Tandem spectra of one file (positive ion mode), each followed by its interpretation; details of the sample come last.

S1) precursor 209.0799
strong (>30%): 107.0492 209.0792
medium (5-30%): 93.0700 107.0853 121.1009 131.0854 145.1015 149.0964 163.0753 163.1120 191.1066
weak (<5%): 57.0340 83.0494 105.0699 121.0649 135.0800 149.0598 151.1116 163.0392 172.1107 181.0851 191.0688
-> Small ions: 149.0964 C10H13O+, 131.0854 C10H11+, 107.0853 C8H11+, 107.0492 C7H7O+, 93.0700 C7H9+. It comes off at 104 s.

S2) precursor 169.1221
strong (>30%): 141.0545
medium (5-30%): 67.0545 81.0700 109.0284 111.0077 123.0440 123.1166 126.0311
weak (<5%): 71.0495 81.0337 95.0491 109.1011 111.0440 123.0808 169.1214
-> C10H17O2+; most likely C10H16O2 as [M+H]+. No structure assigned. Much of the strong signal is not assigned to this ion. It comes off at 90 s.

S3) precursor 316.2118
strong (>30%): 216.1232 [C10H18NO4+] 316.2117 [C16H30NO5+ precursor]
medium (5-30%): 85.0649 [C5H9O+] 115.0390 [C5H7O3+] 159.0655 [C7H11O4+] 176.0919 [C7H14NO4+] 216.1031
weak (<5%): 84.0811 [C5H10N+] 99.0439 [C5H7O2+] 102.0914 [C5H12NO+] 140.0980 143.9066 147.8387 235.7782 245.8635
-> Tentatively COC(=O)CCC(=O)OCCN1C(C)(C)CC(O)CC1(C)C (C16H29NO5, [M+H]+). Confidence 0.64. It comes off at 69 s.
Candidates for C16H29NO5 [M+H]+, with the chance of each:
  COC(=O)CCC(=O)OCCN1C(C)(C)CC(O)CC1(C)C (0.64)
  C=C(CC(=O)OC)OOCCN1C(C)(C)CC(O)CC1(C)C (0.06)
  COC(=O)CCC(=O)OCCN1C(C)(C)CCC(O)C1(C)C (0.03)
  none of these (0.27)

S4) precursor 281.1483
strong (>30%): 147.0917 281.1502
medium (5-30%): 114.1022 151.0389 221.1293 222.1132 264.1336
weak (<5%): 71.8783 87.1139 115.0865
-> Small ions: 147.0917 C9H11N2+, 115.0865 C5H11N2O+, 114.1022 C5H12N3+. It comes off at 81 s.

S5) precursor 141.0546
strong (>30%): 95.0856 123.0803 126.0312 [C6H6O3+•] 141.0546 [C7H9O3+ precursor]
medium (5-30%): 56.9653 67.0546 [C5H7+ (loss of C2H2O3)] 71.0495 [C4H7O+ (loss of C3H2O2)] 81.0701 85.0285 [C4H5O2+ (loss of C3H4O)] 95.0492 [C6H7O+ (loss of CH2O2)] 97.0647 [C6H9O+ (loss of CO2)] 99.0441 [C5H7O2+ (loss of C2H2O)] 111.0077 [C5H3O3+ (loss of C2H6)] 113.0599 [C6H9O2+ (loss of CO)] 123.0440 [C7H7O2+ (loss of H2O)]
weak (<5%): 55.0183 [C3H3O+ (loss of C4H6O2)] 55.0547 [C4H7+ (loss of C3H2O3)] 79.0544 [C6H7+ (loss of CH2O3)] 81.0337 [C5H5O+ (loss of C2H4O2)] 93.0700 109.0285 [C6H5O2+ (loss of CH4O)] 117.9660
-> Composition C7H9O3+; not identified further. May be an in-source fragment. Confidence 1.00. It comes off at 70 s.

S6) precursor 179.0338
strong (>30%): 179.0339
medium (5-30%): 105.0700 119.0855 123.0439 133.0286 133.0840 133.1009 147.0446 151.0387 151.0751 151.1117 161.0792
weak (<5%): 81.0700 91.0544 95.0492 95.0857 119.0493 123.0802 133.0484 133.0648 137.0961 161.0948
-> C9H7O4+; most likely C9H6O4 as [M+H]+. No structure assigned. It comes off at 110 s.

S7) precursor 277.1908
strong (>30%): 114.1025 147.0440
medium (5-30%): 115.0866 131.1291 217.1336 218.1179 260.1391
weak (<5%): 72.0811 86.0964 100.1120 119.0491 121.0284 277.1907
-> Small ions: 131.1291 C5H15N4+, 115.0866 C5H11N2O+, 114.1025 C5H12N3+. It comes off at 98 s.

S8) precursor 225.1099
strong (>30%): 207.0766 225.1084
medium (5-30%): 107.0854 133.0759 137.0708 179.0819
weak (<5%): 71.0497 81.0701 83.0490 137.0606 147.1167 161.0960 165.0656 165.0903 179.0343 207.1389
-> Small ions: 133.0759 C8H9N2+. It comes off at 82 s.

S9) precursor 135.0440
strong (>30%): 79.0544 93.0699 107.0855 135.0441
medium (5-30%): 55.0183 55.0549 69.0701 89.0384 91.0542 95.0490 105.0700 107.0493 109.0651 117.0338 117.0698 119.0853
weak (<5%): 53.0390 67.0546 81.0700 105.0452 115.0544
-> Composition C8H7O2+; not identified further. It comes off at 117 s.

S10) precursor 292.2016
strong (>30%): 162.0913 [C10H12NO+] 292.2018 [C16H26N3O2+ precursor]
medium (5-30%): 100.0758 [C5H10NO+] 105.0333 [C7H5O+]
weak (<5%): 114.0917 134.0598 139.0393 188.0700
-> C16H26N3O2+; most likely C16H25N3O2 as [M+H]+. No structure assigned. Confidence 0.74. It comes off at 99 s.
Candidates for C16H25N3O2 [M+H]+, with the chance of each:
  CC(=O)NCCCCNCCCNC(=O)c1ccccc1 (in silico) (0.13)
  CC(=O)NCCCNCCCCNC(=O)c1ccccc1 (in silico) (0.05)
  none of these (0.82)

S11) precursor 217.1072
strong (>30%): 69.0702 [C5H9+] 97.0649 [C6H9O+] 115.0753 [C6H11O2+] 125.0597 [C7H9O2+ (loss of C3H8O3)] 143.0702 [C7H11O3+ (loss of C3H6O2)] 144.0808 217.1072 [C10H17O5+ precursor]
medium (5-30%): 57.0340 [C3H5O+] 73.0651 [C4H9O+] 153.0903 [C9H13O2+ (loss of CH2O2 + H2O)] 161.0810 [C7H13O4+ (loss of C3H4O)] 199.0277 199.1485
weak (<5%): 81.0701 [C6H9+] 119.0858 145.0753 157.1008 159.1167 161.0945 171.1030 171.1163 173.0483
-> C10H17O5+; most likely C10H16O5 as [M+H]+. No structure assigned. Confidence 0.74. It comes off at 118 s.

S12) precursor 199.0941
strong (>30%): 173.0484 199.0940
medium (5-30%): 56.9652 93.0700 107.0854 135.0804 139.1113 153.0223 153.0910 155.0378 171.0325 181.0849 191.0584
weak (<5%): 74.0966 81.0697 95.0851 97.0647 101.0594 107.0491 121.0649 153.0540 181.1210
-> Composition C8H16NaO4+; not identified further. This ion alone may not settle the call. It comes off at 100 s.

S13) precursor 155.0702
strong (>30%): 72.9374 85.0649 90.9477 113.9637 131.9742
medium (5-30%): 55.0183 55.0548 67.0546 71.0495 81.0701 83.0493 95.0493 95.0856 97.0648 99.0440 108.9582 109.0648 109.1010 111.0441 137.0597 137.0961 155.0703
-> Composition C8H11O3+; not identified further. This scan alone may not settle the call. Much of the strong signal is not assigned to this ion. It comes off at 84 s.

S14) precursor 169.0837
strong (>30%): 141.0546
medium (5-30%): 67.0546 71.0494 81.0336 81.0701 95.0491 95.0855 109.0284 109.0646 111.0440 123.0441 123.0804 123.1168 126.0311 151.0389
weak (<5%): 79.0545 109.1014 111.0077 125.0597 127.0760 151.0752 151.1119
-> Small ions: 123.0441 C7H7O2+, 111.0440 C6H7O2+, 109.0284 C6H5O2+, 95.0491 C6H7O+, 71.0494 C4H7O+. It comes off at 105 s.

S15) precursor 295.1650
strong (>30%): 295.1652 [C15H23N2O4+ precursor]
medium (5-30%): 121.0284 [C7H5O2+] 161.1073 [C10H13N2+]
weak (<5%): 75.9096 120.0809 [C8H10N+] 136.0759 [C8H10NO+] 172.0472 221.0598 249.0556
-> Tentatively Ile-Tyr, CCC(C)C(N)C(=O)NC(Cc1ccc(O)cc1)C(=O)O or a related isomer (C15H22N2O4, [M+H]+). This scan alone may not settle the call. Confidence 0.57. It comes off at 94 s.
Candidates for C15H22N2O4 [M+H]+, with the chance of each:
  H-Leu-Tyr-OH, CC(C)CC(N)C(=O)NC(Cc1ccc(O)cc1)C(=O)O (0.28)
  Ile-Tyr, CCC(C)C(N)C(=O)NC(Cc1ccc(O)cc1)C(=O)O (0.04)
  H-Tyr-Leu-OH, CC(C)CC(NC(=O)C(N)Cc1ccc(O)cc1)C(=O)O (0.04)
  none of these (0.64)

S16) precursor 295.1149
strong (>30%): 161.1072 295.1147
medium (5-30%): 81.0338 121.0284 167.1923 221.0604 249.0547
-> Small ions: 161.1072 C10H13N2+, 81.0338 C5H5O+. Ranked ion formulas (unconfirmed): C11H15N6O4+ (64% of fragment height). It comes off at 97 s.

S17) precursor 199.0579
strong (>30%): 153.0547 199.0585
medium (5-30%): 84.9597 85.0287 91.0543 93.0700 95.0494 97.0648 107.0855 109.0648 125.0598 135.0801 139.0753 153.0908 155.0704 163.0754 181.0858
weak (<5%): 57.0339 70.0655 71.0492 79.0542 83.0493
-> Small ions: 97.0648 C6H9O+, 85.0287 C4H5O2+. It comes off at 71 s.

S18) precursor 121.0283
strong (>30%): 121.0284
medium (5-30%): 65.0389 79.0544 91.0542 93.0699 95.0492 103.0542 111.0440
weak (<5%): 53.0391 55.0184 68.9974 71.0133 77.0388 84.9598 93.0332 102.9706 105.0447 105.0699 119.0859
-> Composition C7H5O2+; not identified further. It comes off at 77 s.

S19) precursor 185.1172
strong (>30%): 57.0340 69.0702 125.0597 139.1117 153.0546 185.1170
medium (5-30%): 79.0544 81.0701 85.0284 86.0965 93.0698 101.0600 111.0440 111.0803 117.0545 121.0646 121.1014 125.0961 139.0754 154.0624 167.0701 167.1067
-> Mass differences fit H2O to 167.1067, CH2O2 to 139.1117, C2H6O to 139.0754, C2H4O2 to 125.0961. Small ions: 167.1067 C10H15O2+, 139.1117 C9H15O+, 139.0754 C8H11O2+, 125.0961 C8H13O+, 125.0597 C7H9O2+, 117.0545 C5H9O3+, 111.0803 C7H11O+, 111.0440 C6H7O2+, 101.0600 C5H9O2+, 93.0698 C7H9+, 85.0284 C4H5O2+, 81.0701 C6H9+, 79.0544 C6H7+, 69.0702 C5H9+, 57.0340 C3H5O+. It comes off at 117 s.

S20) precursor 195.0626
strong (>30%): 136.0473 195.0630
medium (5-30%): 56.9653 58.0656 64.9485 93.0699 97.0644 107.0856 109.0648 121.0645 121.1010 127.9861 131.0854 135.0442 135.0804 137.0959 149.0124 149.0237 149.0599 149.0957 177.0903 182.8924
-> Ion formula probably C8H12NaO4+. This ion alone may not settle the call. It comes off at 82 s.

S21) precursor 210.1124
strong (>30%): 210.1124 [C11H16NO3+ precursor]
medium (5-30%): 96.0443 [C5H6NO+]
weak (<5%): 51.9238 68.8950 69.0702 [C5H9+] 73.0288 [C3H5O2+] 105.9318 124.0756 [C7H10NO+ (loss of C4H6O2)] 133.1013 146.0602 [C9H8NO+ (loss of C2H8O2)] 149.0839 149.0954 [C10H13O+ (loss of CH3NO2)] 164.0709 [C9H10NO2+ (loss of C2H6O)] 169.0496 174.0759 177.0776 [C10H11NO2+•] 180.1917 187.0264 192.1017 [C11H14NO2+ (loss of H2O)] 192.1381 193.0978 195.0882 [C10H13NO3+•]
-> C11H16NO3+; most likely C11H15NO3 as [M+H]+. No structure assigned. Confidence 0.83. It comes off at 76 s.

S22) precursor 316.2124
strong (>30%): 159.0655 [C7H11O4+] 216.1232 [C10H18NO4+] 316.2125 [C16H30NO5+ precursor]
medium (5-30%): 99.0439 [C5H7O2+] 115.0389 [C5H7O3+] 176.0915 [C7H14NO4+] 198.9561 271.1154
-> Tentatively COC(=O)CCC(=O)OCCN1C(C)(C)CC(O)CC1(C)C (C16H29NO5, [M+H]+). Confidence 0.64. It comes off at 93 s.
Candidates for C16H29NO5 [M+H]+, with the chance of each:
  COC(=O)CCC(=O)OCCN1C(C)(C)CC(O)CC1(C)C (0.64)
  C=C(CC(=O)OC)OOCCN1C(C)(C)CC(O)CC1(C)C (0.06)
  COC(=O)CCC(=O)OCCN1C(C)(C)CCC(O)C1(C)C (0.03)
  none of these (0.27)

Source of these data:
Source given for the study: environmental samples
Instrument: Q Exactive
This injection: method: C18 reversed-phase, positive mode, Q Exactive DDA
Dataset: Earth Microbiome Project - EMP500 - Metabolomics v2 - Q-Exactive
